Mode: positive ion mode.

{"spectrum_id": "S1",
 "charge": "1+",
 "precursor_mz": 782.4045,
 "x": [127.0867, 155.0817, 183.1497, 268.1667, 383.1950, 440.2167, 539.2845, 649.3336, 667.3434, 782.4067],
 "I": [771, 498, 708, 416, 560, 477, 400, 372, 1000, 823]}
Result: No confident match or formula. It comes off at 214 s.

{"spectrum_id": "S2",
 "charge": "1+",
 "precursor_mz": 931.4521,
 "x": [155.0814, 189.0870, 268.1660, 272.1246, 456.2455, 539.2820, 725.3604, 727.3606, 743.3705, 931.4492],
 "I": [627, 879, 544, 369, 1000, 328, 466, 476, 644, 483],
 "ion": ["", "", "C13H22N3O3+", "", "", "", "", "", "", "C46H60N12NaO8+ precursor"]}
Result: Tentative composition C46H60N12NaO8+. Another ion of the same compound would help confirm this. (p = 0.65). It comes off at 221 s.

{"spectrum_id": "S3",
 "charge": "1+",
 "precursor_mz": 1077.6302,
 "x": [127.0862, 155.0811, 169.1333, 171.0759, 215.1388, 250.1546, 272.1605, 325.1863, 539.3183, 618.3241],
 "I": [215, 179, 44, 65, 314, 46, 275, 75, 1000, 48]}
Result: Tentative composition C50H85N12O14+. Another ion of the same compound would help confirm this. It comes off at 217 s.

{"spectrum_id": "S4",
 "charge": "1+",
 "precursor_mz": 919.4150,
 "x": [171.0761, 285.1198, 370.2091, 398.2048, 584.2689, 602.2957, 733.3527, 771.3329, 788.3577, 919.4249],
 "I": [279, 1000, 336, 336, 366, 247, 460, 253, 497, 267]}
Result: Fragments with one fitting formula: 171.0761 C7H11N2O3+. It comes off at 217 s.

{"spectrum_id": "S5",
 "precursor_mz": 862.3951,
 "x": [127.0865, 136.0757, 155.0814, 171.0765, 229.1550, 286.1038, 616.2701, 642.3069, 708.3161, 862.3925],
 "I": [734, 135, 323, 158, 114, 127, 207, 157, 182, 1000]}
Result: Fragments with one fitting formula: 171.0765 C7H11N2O3+, 136.0757 C8H10NO+. Possible markers: 136.0757 (tyrosine immonium). It comes off at 212 s.

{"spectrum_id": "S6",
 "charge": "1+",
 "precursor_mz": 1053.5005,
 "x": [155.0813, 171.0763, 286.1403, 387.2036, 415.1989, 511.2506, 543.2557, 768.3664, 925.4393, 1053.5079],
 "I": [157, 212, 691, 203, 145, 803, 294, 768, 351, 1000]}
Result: Fragments with one fitting formula: 171.0763 C7H11N2O3+. It comes off at 219 s.

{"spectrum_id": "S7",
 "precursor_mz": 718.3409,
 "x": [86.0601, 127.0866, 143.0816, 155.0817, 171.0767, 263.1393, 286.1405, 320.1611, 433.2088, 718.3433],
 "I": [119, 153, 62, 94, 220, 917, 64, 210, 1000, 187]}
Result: Candidate ion formulas, none certain: C33H48N7O11+ 0.11. Fragments with one fitting formula: 171.0767 C7H11N2O3+, 143.0816 C6H11N2O2+, 86.0601 C4H8NO+. It comes off at 217 s.

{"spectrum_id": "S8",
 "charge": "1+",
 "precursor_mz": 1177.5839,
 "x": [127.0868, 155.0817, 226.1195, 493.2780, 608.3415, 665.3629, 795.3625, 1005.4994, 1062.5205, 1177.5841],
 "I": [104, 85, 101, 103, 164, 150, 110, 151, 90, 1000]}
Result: No annotation. It comes off at 217 s.

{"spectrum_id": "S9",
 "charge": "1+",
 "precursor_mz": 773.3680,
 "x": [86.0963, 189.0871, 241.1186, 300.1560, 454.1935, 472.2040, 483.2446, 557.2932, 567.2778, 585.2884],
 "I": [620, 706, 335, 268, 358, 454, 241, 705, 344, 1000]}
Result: Fragments with one fitting formula: 86.0963 C5H12N+. Possible markers: 86.0963 (leucine or isoleucine immonium). It comes off at 216 s.

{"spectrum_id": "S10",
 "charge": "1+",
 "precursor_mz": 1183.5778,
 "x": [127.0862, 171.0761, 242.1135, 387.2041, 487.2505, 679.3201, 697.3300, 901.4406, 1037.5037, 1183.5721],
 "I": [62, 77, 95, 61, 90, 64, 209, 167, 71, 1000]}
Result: Fragments with one fitting formula: 171.0761 C7H11N2O3+. It comes off at 220 s.

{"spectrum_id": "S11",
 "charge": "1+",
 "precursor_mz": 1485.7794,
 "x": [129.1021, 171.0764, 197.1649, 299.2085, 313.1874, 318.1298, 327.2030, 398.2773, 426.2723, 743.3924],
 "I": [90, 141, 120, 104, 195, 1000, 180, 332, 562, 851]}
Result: Possibly a dimer of the ion at 743.3924. Fragments with one fitting formula: 171.0764 C7H11N2O3+, 129.1021 C6H13N2O+. It comes off at 209 s.

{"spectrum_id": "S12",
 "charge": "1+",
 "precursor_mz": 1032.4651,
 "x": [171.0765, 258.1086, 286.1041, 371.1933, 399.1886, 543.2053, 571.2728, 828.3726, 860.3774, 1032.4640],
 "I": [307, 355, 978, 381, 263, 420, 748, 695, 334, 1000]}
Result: Fragments with one fitting formula: 171.0765 C7H11N2O3+. It comes off at 211 s.

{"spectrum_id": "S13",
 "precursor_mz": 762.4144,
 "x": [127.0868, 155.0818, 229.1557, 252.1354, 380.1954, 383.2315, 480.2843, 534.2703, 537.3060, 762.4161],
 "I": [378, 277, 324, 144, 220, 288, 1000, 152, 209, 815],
 "ion": ["", "", "C11H21N2O3+", "", "C18H22N9O+", "", "", "C28H40NO9+", "", "C35H56N9O10+ precursor"]}
Result: Tentative composition C35H56N9O10+. (p = 0.51). It comes off at 213 s.

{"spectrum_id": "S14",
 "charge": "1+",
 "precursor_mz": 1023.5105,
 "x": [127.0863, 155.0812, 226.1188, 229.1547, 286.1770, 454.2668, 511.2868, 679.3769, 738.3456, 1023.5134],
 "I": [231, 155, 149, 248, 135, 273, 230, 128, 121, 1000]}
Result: No confident match or formula. It comes off at 213 s.

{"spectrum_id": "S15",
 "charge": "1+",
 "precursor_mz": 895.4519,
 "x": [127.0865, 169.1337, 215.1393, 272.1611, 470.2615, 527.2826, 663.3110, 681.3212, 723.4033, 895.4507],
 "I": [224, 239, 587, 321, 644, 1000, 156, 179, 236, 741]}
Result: Fragments with one fitting formula: 169.1337 C9H17N2O+. It comes off at 214 s.

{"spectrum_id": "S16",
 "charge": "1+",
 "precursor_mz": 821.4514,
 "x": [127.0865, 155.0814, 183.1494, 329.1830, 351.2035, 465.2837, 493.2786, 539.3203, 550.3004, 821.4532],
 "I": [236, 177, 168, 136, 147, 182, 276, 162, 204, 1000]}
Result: No annotation. It comes off at 218 s.

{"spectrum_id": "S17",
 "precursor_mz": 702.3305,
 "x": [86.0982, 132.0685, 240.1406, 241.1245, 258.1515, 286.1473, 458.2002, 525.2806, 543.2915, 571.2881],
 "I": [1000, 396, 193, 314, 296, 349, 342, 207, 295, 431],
 "ion": ["", "C8H8N2+•", "", "", "", "", "", "", "", ""]}
Result: Likely formula C29H47N7O13 ([M+H]+, ion C29H48N7O13+). This scan alone may not settle the call. (p = 0.85). It comes off at 214 s.

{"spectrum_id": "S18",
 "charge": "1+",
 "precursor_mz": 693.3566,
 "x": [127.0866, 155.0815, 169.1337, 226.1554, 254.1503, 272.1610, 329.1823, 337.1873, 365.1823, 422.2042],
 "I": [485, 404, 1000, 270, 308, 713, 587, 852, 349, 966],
 "ion": ["", "", "C9H17N2O+", "C11H20N3O2+", "C12H20N3O3+", "", "", "", "", "C19H28N5O6+"]}
Result: Likely formula C31H48N8O10 ([M+H]+, ion C31H49N8O10+). (p = 0.77). It comes off at 219 s.

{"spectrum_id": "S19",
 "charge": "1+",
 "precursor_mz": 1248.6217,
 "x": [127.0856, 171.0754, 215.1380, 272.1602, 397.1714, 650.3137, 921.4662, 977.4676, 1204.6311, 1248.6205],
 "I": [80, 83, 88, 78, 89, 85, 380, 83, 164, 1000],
 "ion": ["", "C5H9N5O2+•", "", "C12H22N3O4+", "", "", "", "", "C53H86N15O17+ loss of CO2", "C54H86N15O19+ precursor"]}
Result: Tentative composition C54H86N15O19+. (p = 0.57). It comes off at 213 s.

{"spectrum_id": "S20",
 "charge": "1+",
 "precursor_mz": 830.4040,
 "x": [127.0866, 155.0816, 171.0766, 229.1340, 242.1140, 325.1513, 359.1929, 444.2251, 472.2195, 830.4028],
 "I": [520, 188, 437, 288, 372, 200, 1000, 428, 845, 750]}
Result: Fragments with one fitting formula: 171.0766 C7H11N2O3+. It comes off at 214 s.

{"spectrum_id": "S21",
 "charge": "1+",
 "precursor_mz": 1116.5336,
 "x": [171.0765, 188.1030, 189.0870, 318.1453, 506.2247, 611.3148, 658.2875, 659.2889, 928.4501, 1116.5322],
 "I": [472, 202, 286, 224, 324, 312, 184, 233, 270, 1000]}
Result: Fragments with one fitting formula: 171.0765 C7H11N2O3+. It comes off at 213 s.

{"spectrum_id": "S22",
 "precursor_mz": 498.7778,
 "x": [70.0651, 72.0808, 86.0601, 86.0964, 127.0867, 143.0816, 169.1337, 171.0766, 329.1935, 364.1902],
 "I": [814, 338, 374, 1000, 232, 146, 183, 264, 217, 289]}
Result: Fragments with one fitting formula: 171.0766 C7H11N2O3+, 169.1337 C9H17N2O+, 143.0816 C6H11N2O2+, 86.0964 C5H12N+, 86.0601 C4H8NO+, 72.0808 C4H10N+, 70.0651 C4H8N+. Possible markers: 86.0964 (leucine or isoleucine immonium), 70.0651 (proline immonium). It comes off at 215 s.

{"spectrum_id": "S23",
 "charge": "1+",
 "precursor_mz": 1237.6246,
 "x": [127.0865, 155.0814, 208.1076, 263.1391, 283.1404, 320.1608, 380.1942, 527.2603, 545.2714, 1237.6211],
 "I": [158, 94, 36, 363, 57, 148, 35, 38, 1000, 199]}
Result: Tentative composition C52H93N12O18S2+. Another ion of the same compound would help confirm this. Some main peaks are unassigned, so the spectrum may be mixed. It comes off at 220 s.

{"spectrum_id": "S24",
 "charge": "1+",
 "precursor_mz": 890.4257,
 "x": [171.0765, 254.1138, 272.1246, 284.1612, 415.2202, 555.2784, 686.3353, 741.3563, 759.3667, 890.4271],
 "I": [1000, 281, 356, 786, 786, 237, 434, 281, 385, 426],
 "ion": ["C7H11N2O3+", "C11H16N3O4+", "", "", "", "", "C29H48N7O12+", "", "C35H51N8O11+", "C40H60N9O14+ precursor"]}
Result: Likely formula C40H59N9O14 ([M+H]+, ion C40H60N9O14+). This scan alone may not settle the call. (p = 0.71). It comes off at 213 s.

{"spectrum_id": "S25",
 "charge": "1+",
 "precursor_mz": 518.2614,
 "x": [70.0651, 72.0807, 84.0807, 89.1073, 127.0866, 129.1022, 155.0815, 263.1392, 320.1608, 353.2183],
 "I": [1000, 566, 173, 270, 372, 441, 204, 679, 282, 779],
 "ion": ["C4H8N+", "C4H10N+", "C5H10N+", "C4H13N2+", "", "C6H13N2O+", "", "C14H19N2O3+", "C16H22N3O4+", "C17H29N4O4+"]}
Result: Likely formula C25H35N5O7 ([M+H]+, ion C25H36N5O7+). Class: Polypeptides. (p = 0.85). It comes off at 215 s.
Chance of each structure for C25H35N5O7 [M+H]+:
CC(O)C(NC(=O)C1CCCN1)C(=O)NCC(=O)N1CCCC1C(=O)NC(Cc1ccccc1)C(=O)O (in silico), p=0.21
something else, p=0.79

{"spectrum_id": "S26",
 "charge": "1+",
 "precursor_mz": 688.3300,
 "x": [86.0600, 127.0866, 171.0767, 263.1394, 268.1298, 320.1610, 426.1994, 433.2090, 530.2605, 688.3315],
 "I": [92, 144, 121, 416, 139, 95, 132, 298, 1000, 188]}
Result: Fragments with one fitting formula: 171.0767 C7H11N2O3+, 86.0600 C4H8NO+. It comes off at 218 s.

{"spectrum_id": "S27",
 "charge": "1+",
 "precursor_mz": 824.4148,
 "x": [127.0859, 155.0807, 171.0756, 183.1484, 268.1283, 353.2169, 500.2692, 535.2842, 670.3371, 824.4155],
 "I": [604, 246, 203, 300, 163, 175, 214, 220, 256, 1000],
 "ion": ["", "", "C7H11N2O3+", "C10H19N2O+", "", "C16H33O8+", "", "", "C24H48N9O13+", "C36H58N9O13+ precursor"]}
Result: Likely formula C36H57N9O13 ([M+H]+, ion C36H58N9O13+). (p = 0.77). It comes off at 219 s.

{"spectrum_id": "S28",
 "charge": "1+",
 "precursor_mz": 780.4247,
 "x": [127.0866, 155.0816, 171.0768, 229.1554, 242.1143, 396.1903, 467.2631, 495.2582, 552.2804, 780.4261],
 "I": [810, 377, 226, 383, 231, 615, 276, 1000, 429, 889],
 "ion": ["", "", "C7H11N2O3+", "C11H21N2O3+", "", "", "", "", "", "C35H58N9O11+ precursor"]}
Result: Tentative composition C35H58N9O11+. This scan alone may not settle the call. (p = 0.73). It comes off at 217 s.
Chance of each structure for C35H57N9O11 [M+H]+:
CC(C)C(NC(=O)C1CCCN1C(=O)CNC(=O)C(NC(=O)C1CCCN1C(=O)CNC(=O)C(NC(=O)C1CCCN1C(=O)CN)C(C)C)C(C)O)C(=O)O (in silico), p=0.13
something else, p=0.87

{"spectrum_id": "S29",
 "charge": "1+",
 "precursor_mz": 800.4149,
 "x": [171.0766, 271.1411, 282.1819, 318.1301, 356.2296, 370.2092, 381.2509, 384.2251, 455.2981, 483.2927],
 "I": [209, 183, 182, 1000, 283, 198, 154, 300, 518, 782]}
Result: Fragments with one fitting formula: 171.0766 C7H11N2O3+. It comes off at 210 s.

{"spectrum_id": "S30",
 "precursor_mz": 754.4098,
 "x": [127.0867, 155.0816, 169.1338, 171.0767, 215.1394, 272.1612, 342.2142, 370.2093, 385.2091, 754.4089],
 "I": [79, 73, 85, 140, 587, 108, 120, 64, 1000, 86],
 "ion": ["", "", "C9H17N2O+", "C7H11N2O3+", "C10H19N2O3+", "", "", "", "", "C33H56N9O11+ precursor"]}
Result: Tentative composition C33H56N9O11+. Another ion of the same compound would help confirm this. (p = 0.60). It comes off at 215 s.

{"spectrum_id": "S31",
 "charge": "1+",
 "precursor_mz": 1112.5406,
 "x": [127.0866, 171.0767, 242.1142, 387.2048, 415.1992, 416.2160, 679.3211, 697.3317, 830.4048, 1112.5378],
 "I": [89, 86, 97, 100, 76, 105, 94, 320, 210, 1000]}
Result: Fragments with one fitting formula: 171.0767 C7H11N2O3+. It comes off at 215 s.

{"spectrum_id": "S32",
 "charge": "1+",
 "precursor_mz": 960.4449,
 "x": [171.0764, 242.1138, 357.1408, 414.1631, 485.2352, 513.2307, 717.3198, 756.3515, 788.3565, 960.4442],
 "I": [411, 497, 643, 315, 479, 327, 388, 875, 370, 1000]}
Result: Fragments with one fitting formula: 171.0764 C7H11N2O3+. It comes off at 210 s.

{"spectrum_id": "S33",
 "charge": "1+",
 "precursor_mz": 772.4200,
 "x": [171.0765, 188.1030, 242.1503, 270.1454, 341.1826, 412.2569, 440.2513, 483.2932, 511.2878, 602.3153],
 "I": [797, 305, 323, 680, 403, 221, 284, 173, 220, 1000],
 "ion": ["C7H11N2O3+", "C7H14N3O3+", "C11H20N3O3+", "", "", "", "C20H34N5O6+", "", "", ""]}
Result: Likely formula C33H57N9O12 ([M+H]+, ion C33H58N9O12+). (p = 0.81). It comes off at 221 s.

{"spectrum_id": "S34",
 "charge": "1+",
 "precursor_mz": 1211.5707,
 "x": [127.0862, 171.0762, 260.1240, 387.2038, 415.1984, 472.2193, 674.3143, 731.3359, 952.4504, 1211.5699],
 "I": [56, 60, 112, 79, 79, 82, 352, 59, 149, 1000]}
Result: Fragments with one fitting formula: 171.0762 C7H11N2O3+. It comes off at 213 s.

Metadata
Species: Burkholderia
Mass spectrometer: Orbitrap ID-X
Extract: XAD resin
Method: Orbitrap ID-X LC-MS/MS
Medium: 2S4G
Title: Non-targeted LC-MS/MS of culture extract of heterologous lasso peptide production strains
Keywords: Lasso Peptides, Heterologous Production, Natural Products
